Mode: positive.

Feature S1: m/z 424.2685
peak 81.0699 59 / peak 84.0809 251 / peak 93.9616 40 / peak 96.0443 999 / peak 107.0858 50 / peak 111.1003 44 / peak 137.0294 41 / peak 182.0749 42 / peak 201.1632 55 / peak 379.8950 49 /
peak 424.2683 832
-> Tentative composition C23H38NO6+. tR 4.3 min.
Assigned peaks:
m/z 81.0699 C6H9+
m/z 84.0809 C5H10N+
m/z 96.0443 C5H6NO+
m/z 107.0858 C8H11+
m/z 201.1632 C15H21+
m/z 424.2683 precursor

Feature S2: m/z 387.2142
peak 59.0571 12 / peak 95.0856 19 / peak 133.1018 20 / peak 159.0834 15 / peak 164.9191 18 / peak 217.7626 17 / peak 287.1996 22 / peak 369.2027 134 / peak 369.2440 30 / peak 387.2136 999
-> Ion C21H32NaO5+, likely [M+Na]+ of C21H32O5; structure open. tR 4.4 min.
Assigned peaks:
m/z 95.0856 C7H11+
m/z 133.1018 C10H13+
m/z 287.1996 C19H27O2+
m/z 369.2027 C21H30NaO4+
m/z 387.2136 precursor

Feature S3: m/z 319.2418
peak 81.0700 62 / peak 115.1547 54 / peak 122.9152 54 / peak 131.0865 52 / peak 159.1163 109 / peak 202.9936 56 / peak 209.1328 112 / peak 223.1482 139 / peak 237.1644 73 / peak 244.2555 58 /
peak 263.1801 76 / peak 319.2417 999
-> Tentative composition C24H31+. A better scan would help confirm this. tR 4.4 min.
Assigned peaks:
m/z 81.0700 C6H9+
m/z 131.0865 C10H11+
m/z 159.1163 C12H15+
m/z 209.1328 C16H17+
m/z 223.1482 C17H19+
m/z 237.1644 C18H21+
m/z 263.1801 C20H23+
m/z 319.2417 precursor

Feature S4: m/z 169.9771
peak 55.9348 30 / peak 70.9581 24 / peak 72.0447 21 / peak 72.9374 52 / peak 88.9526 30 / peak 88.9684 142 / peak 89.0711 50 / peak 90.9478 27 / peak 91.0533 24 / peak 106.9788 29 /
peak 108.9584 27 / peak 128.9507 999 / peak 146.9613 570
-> Likely inorganic or metal-containing ion. tR 4.5 min.

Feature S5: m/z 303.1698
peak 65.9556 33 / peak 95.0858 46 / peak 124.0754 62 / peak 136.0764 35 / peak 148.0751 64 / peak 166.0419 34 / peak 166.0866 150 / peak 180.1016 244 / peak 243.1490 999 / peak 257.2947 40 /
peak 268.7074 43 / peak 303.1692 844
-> [M+H]+ of C17H22N2O3; a weak lead is CCC1=C(C)C(=O)NC1=Cc1[nH]c(C)c(CCC(=O)O)c1C or something close to it. Class: Tetrapyrroles and derivatives. tR 4.5 min.
Assigned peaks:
m/z 95.0858 C7H11+
m/z 124.0754 C7H10NO+
m/z 148.0751 C9H10NO+
m/z 166.0866 C9H12NO2+
m/z 180.1016 C10H14NO2+
m/z 243.1490 C15H19N2O+
m/z 303.1692 precursor
Structure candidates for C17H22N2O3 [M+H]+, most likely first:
CCC1=C(C)C(=O)NC1=Cc1[nH]c(C)c(CCC(=O)O)c1C, p=29%
CCC1=C(CC)C(=Cc2[nH]cc(CCC(=O)O)c2C)NC1=O, p=5%
CCC1=C(C)C(=O)NC1=Cc1cc(C)c(CCCC(=O)O)[nH]1, p=4%
something else, p=62%

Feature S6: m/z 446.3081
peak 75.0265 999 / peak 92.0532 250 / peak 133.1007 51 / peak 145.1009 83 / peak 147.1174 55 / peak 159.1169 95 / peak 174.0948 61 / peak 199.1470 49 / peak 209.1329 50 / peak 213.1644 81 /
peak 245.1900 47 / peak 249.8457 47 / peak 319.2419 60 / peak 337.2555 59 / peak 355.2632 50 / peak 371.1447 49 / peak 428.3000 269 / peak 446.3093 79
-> Tentative composition C27H44NO2S+. tR 4.6 min.
Assigned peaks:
m/z 75.0265 C3H7S+
m/z 92.0532 C3H10NS+
m/z 133.1007 C10H13+
m/z 145.1009 C11H13+
m/z 147.1174 C11H15+
m/z 159.1169 C12H15+
m/z 174.0948 C8H16NOS+
m/z 209.1329 C16H17+
m/z 213.1644 C16H21+
m/z 245.1900 C17H25O+
m/z 319.2419 C24H31+
m/z 337.2555 C21H37OS+
m/z 355.2632 C24H35O2+
m/z 428.3000 C27H42NOS+
m/z 446.3093 precursor
Structure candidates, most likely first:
CSCCNC(=O)CCC(C)C1CCC2C3C(O)C(O)C4CC(O)CCC4(C)C3CCC12C as [M+H-2H2O]+, p=17%
CSCCNC(=O)CCC(C)C1CCC2C3C(O)CC4CC(=O)CCC4(C)C3CCC12C as [M+H-H2O]+ (in silico), p=6%
something else, p=77%

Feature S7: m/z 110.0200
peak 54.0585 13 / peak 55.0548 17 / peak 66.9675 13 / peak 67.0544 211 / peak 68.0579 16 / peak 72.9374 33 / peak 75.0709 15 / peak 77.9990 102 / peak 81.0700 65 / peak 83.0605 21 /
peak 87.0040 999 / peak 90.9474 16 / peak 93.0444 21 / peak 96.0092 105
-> No formula scored well. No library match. tR 4.6 min.

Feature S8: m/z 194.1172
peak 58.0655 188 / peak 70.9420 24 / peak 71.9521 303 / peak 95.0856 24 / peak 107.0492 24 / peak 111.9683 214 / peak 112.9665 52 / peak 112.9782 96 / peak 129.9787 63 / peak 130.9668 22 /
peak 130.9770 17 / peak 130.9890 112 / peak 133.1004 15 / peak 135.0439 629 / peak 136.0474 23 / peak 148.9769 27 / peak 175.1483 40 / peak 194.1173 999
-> Ion C11H16NO2+, likely [M]+ of C11H16NO2; structure open. tR 4.7 min.
Assigned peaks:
m/z 58.0655 C3H8N+
m/z 135.0439 C8H7O2+
m/z 194.1173 precursor
Structure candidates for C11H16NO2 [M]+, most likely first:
(4-carboxyphenyl)methyl-trimethylazanium, C[N+](C)(C)Cc1ccc(C(=O)O)cc1, p=48%
(3-carboxyphenyl)methyl-trimethylazanium, C[N+](C)(C)Cc1cccc(C(=O)O)c1, p=3%
something else, p=49%

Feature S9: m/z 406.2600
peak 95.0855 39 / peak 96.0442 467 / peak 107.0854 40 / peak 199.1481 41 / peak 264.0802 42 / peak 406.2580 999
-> Tentative composition C23H36NO5+. A better scan would help confirm this. tR 4.7 min.
Assigned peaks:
m/z 95.0855 C7H11+
m/z 96.0442 C5H6NO+
m/z 107.0854 C8H11+
m/z 199.1481 C15H19+
m/z 406.2580 precursor

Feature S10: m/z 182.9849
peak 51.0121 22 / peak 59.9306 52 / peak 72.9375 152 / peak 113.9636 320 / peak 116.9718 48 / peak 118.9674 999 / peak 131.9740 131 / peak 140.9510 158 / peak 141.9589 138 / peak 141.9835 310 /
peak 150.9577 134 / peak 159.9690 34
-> Likely inorganic or metal-containing ion. tR 4.7 min.

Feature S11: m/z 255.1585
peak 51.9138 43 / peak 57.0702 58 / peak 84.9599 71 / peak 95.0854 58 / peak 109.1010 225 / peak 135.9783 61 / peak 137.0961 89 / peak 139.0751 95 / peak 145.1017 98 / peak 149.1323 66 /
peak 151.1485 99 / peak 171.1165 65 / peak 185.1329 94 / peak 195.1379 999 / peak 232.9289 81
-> Ion C14H23O4+, likely [M+H]+ of C14H22O4; structure open. tR 4.8 min.
Assigned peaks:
m/z 57.0702 C4H9+
m/z 95.0854 C7H11+
m/z 109.1010 C8H13+
m/z 137.0961 C9H13O+
m/z 139.0751 C8H11O2+
m/z 145.1017 C11H13+
m/z 149.1323 C11H17+
m/z 151.1485 C11H19+
m/z 171.1165 C13H15+
m/z 195.1379 C12H19O2+

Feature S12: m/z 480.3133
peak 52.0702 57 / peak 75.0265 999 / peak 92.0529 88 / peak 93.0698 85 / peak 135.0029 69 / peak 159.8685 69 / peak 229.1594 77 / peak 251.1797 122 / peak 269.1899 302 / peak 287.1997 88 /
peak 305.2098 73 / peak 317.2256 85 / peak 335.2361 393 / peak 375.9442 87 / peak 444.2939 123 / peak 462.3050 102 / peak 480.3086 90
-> Tentatively CSCCNC(=O)CCC(C)C1CCC2C3C(=O)CC4CC(O)CCC4(C)C3CC(O)C12C (C27H45NO4S, [M+H]+). Class: Steroids and steroid derivatives. tR 4.8 min.
Assigned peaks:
m/z 75.0265 C3H7S+
m/z 92.0529 C3H10NS+
m/z 93.0698 C7H9+
m/z 229.1594 C16H21O+
m/z 251.1797 C19H23+
m/z 269.1899 C19H25O+
m/z 287.1997 C19H27O2+
m/z 305.2098 C19H29O3+
m/z 317.2256 C24H29+
m/z 335.2361 C24H31O+
m/z 444.2939 C27H42NO2S+
m/z 462.3050 C27H44NO3S+
m/z 480.3086 precursor
Structure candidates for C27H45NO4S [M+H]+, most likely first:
CSCCNC(=O)CCC(C)C1CCC2C3C(=O)CC4CC(O)CCC4(C)C3CC(O)C12C, p=54%
something else, p=46%

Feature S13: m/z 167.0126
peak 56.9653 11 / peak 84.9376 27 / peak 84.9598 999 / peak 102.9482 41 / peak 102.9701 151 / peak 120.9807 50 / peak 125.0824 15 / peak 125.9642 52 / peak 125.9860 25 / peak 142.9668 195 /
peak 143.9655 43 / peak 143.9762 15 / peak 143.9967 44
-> Likely inorganic or metal-containing ion. tR 4.8 min.

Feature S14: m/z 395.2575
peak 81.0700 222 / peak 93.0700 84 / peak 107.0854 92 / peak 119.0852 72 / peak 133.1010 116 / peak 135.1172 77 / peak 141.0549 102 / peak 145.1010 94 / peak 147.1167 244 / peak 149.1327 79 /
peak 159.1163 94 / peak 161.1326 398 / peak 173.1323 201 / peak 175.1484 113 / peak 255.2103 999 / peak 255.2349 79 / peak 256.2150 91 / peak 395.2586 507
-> Tentative composition C26H35O3+. This ion alone may not settle the call. tR 4.8 min.
Assigned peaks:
m/z 81.0700 C6H9+
m/z 93.0700 C7H9+
m/z 107.0854 C8H11+
m/z 119.0852 C9H11+
m/z 133.1010 C10H13+
m/z 135.1172 C10H15+
m/z 141.0549 C7H9O3+
m/z 145.1010 C11H13+
m/z 147.1167 C11H15+
m/z 149.1327 C11H17+
m/z 159.1163 C12H15+
m/z 161.1326 C12H17+
m/z 173.1323 C13H17+
m/z 175.1484 C13H19+
m/z 255.2103 C19H27+
m/z 395.2586 precursor

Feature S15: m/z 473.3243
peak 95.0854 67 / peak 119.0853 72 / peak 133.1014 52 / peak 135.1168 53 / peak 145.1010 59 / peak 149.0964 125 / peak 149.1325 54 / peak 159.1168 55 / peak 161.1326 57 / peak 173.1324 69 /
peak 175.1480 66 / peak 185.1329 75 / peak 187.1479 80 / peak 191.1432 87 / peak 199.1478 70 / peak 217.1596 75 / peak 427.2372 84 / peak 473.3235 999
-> Ion C29H45O5+, likely [M+H]+ of C29H44O5; structure open. A better scan would help confirm this. tR 4.9 min.
Assigned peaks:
m/z 95.0854 C7H11+
m/z 119.0853 C9H11+
m/z 133.1014 C10H13+
m/z 135.1168 C10H15+
m/z 145.1010 C11H13+
m/z 149.0964 C10H13O+
m/z 149.1325 C11H17+
m/z 159.1168 C12H15+
m/z 161.1326 C12H17+
m/z 173.1324 C13H17+
m/z 175.1480 C13H19+
m/z 185.1329 C14H17+
m/z 187.1479 C14H19+
m/z 191.1432 C13H19O+
m/z 199.1478 C15H19+
m/z 217.1596 C15H21O+
m/z 473.3235 precursor

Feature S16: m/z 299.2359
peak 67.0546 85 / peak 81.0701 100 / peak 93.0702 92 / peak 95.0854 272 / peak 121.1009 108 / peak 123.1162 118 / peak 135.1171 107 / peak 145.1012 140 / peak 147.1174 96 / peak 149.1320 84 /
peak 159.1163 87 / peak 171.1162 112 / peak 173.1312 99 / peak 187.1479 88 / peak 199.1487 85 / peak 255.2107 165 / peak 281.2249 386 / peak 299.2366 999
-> Ion formula C21H31O+; adduct and structure open. Class: Steroids and steroid derivatives. tR 4.9 min.
Assigned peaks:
m/z 67.0546 C5H7+
m/z 81.0701 C6H9+
m/z 93.0702 C7H9+
m/z 95.0854 C7H11+
m/z 121.1009 C9H13+
m/z 123.1162 C9H15+
m/z 135.1171 C10H15+
m/z 145.1012 C11H13+
m/z 147.1174 C11H15+
m/z 149.1320 C11H17+
m/z 159.1163 C12H15+
m/z 171.1162 C13H15+
m/z 187.1479 C14H19+
m/z 199.1487 C15H19+
m/z 255.2107 C19H27+
m/z 299.2366 precursor
Structure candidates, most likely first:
5beta-pregnan-3,20-dione, CC(=O)C1CCC2C3CCC4CC(=O)CCC4(C)C3CCC12C as [M+H-H2O]+, p=46%
CC(=O)C1CCC2C3C=CC4=CCCCC4(C)C3CCC12C as [M+H]+, p=11%
something else, p=43%

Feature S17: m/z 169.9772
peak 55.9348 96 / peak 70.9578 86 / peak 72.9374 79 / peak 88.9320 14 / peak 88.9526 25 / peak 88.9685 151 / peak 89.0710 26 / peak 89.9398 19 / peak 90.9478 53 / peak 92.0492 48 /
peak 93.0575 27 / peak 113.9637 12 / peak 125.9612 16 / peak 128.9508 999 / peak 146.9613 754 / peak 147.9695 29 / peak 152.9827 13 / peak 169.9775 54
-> Likely inorganic or metal-containing ion. tR 5.0 min.

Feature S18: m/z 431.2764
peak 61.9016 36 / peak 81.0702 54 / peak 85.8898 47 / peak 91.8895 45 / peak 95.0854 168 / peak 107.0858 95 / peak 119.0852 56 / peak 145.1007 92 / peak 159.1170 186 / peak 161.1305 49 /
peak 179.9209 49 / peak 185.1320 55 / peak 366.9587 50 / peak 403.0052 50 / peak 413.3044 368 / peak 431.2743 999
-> Ion C24H40NaO5+, likely [M+Na]+ of C24H40O5; structure open. A better scan would help confirm this. tR 5.0 min.
Assigned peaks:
m/z 81.0702 C6H9+
m/z 95.0854 C7H11+
m/z 107.0858 C8H11+
m/z 119.0852 C9H11+
m/z 145.1007 C11H13+
m/z 159.1170 C12H15+
m/z 185.1320 C14H17+
m/z 431.2743 precursor
Structure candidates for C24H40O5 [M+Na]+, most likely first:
cholic acid, CC(CCC(=O)O)C1CCC2C3C(O)CC4CC(O)CCC4(C)C3CC(O)C12C, p=18%
CC(C(=O)OCCO)C1CCC2C3C(O)CC4CC(O)CCC4(C)C3CCC12C, p=4%
3alpha,11beta,12beta-Trihydroxy-5beta-cholan-24-oic Acid, CC(CCC(=O)O)C1CCC2C3CCC4CC(O)CCC4(C)C3C(O)C(O)C12C, p=3%
6a,12a-Dihydroxylithocholic acid, CC(CCC(=O)O)C1CCC2C3CC(O)C4CC(O)CCC4(C)C3CC(O)C12C, p=3%
1,3,12-Trihydroxycholan-24-oic acid, CC(CCC(=O)O)C1CCC2C3CCC4CC(O)CC(O)C4(C)C3CC(O)C12C, p=3%
something else, p=69%

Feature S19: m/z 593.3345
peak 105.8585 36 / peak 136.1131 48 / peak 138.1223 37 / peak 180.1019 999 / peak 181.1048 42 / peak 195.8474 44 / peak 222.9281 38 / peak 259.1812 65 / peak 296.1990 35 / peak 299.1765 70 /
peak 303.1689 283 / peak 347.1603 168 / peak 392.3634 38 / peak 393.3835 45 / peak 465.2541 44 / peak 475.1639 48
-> Tentatively Urobilinogen, CCC1=C(C)C(Cc2[nH]c(Cc3[nH]c(CC4NC(=O)C(C)=C4CC)c(C)c3CCC(=O)O)c(CCC(=O)O)c2C)NC1=O (C33H44N4O6, [M+H]+). Class: Tetrapyrroles and derivatives. tR 5.0 min.
Assigned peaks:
m/z 180.1019 C10H14NO2+
m/z 259.1812 C16H23N2O+
m/z 299.1765 C18H23N2O2+
m/z 303.1689 C17H23N2O3+
m/z 347.1603 C18H23N2O5+
m/z 465.2541 C31H33N2O2+
Structure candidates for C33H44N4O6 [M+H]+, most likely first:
Urobilinogen, CCC1=C(C)C(Cc2[nH]c(Cc3[nH]c(CC4NC(=O)C(C)=C4CC)c(C)c3CCC(=O)O)c(CCC(=O)O)c2C)NC1=O, p=58%
CCC1=C(C)C(Cc2[nH]c(Cc3[nH]c(CC4NC(=O)C(CC)=C4C)c(C)c3CCC(=O)O)c(CCC(=O)O)c2C)NC1=O, p=8%
something else, p=34%

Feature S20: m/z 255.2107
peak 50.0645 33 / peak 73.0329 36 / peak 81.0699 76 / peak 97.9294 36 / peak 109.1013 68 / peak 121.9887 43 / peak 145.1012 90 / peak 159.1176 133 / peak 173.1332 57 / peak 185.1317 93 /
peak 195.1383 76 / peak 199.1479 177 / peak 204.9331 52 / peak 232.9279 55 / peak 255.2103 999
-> Ion formula C19H27+; adduct and structure open. A better scan would help confirm this. tR 5.1 min.
Assigned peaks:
m/z 81.0699 C6H9+
m/z 109.1013 C8H13+
m/z 145.1012 C11H13+
m/z 159.1176 C12H15+
m/z 173.1332 C13H17+
m/z 185.1317 C14H17+
m/z 199.1479 C15H19+
m/z 255.2103 precursor

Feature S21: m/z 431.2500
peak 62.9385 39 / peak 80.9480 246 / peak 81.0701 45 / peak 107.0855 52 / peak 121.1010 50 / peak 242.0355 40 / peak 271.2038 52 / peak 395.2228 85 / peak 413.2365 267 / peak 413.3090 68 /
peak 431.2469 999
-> By mass alone: 121.1010 C9H13+, 107.0855 C8H11+, 81.0701 C6H9+. No formula scored well. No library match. tR 5.1 min.

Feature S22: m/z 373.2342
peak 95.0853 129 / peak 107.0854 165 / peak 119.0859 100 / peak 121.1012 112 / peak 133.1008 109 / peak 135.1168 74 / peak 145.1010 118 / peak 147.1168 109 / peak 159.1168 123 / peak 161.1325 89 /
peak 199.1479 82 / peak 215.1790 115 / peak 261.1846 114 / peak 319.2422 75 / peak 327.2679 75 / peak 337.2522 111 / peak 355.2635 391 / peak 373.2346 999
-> Tentative composition C21H34NaO4+. tR 5.1 min.
Assigned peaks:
m/z 95.0853 C7H11+
m/z 107.0854 C8H11+
m/z 119.0859 C9H11+
m/z 121.1012 C9H13+
m/z 133.1008 C10H13+
m/z 135.1168 C10H15+
m/z 145.1010 C11H13+
m/z 147.1168 C11H15+
m/z 159.1168 C12H15+
m/z 161.1325 C12H17+
m/z 199.1479 C15H19+
m/z 215.1790 C16H23+
m/z 261.1846 C17H25O2+
m/z 373.2346 precursor
Structure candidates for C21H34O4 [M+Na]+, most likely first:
Tetrahydrocorticosterone, CC12CC(O)C3C(CCC4CC(O)CCC43C)C1CCC2C(=O)CO, p=38%
something else, p=62%

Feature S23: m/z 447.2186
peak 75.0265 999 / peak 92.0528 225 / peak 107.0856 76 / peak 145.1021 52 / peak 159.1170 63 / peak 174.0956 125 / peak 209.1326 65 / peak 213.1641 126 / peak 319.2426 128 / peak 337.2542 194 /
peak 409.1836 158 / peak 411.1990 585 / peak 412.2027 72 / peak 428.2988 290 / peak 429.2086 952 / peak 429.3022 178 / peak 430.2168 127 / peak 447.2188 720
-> Precursor loses H2O to 429.2086, 2 H2O to 411.1990. By mass alone: 159.1170 C12H15+, 107.0856 C8H11+. Formula candidates: C25H35O5S+ (65% of fragment height). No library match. tR 5.1 min.

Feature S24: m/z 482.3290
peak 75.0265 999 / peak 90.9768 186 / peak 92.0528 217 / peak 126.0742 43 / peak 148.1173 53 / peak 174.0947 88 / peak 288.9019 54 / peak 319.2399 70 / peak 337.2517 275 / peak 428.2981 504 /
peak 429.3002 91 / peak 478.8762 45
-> Tentatively CSCCNC(=O)CCC(C)C1CCC2C3C(O)CC4CC(O)CCC4(C)C3CC(O)C12C (C27H47NO4S, [M+H]+). Class: Steroids and steroid derivatives. tR 5.1 min.
Assigned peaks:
m/z 75.0265 C3H7S+
m/z 92.0528 C3H10NS+
m/z 174.0947 C8H16NOS+
m/z 337.2517 C24H33O+
m/z 428.2981 C27H42NOS+
Structure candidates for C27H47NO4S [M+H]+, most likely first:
CSCCNC(=O)CCC(C)C1CCC2C3C(O)CC4CC(O)CCC4(C)C3CC(O)C12C, p=51%
CSCCNC(=O)CCC(C)C1CCC2C3C(O)C(O)C4CC(O)CCC4(C)C3CCC12C, p=23%
something else, p=26%

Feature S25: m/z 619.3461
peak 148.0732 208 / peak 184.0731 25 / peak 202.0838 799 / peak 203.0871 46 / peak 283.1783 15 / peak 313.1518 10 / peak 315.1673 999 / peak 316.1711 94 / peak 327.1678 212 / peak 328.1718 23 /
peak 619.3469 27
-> [M+Na]+ of C33H48N4O6, probably Stercobilinogen, CCC1C(=O)NC(Cc2[nH]c(Cc3[nH]c(CC4NC(=O)C(C)C4CC)c(C)c3CCC(=O)O)c(CCC(=O)O)c2C)C1C. tR 5.1 min.
Assigned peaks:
m/z 148.0732 C7H11NNaO+
m/z 202.0838 C10H13NNaO2+
m/z 327.1678 C17H24N2NaO3+
m/z 619.3469 precursor
Structure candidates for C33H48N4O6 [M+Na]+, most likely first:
Stercobilinogen, CCC1C(=O)NC(Cc2[nH]c(Cc3[nH]c(CC4NC(=O)C(C)C4CC)c(C)c3CCC(=O)O)c(CCC(=O)O)c2C)C1C, p=77%
something else, p=23%

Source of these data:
Organism: Rattus
Mass spectrometer: Q Exactive
Preparation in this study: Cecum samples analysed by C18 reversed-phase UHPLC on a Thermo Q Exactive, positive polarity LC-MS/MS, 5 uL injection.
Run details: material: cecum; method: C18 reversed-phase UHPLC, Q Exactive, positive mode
Study: SEED - Rat Cecum
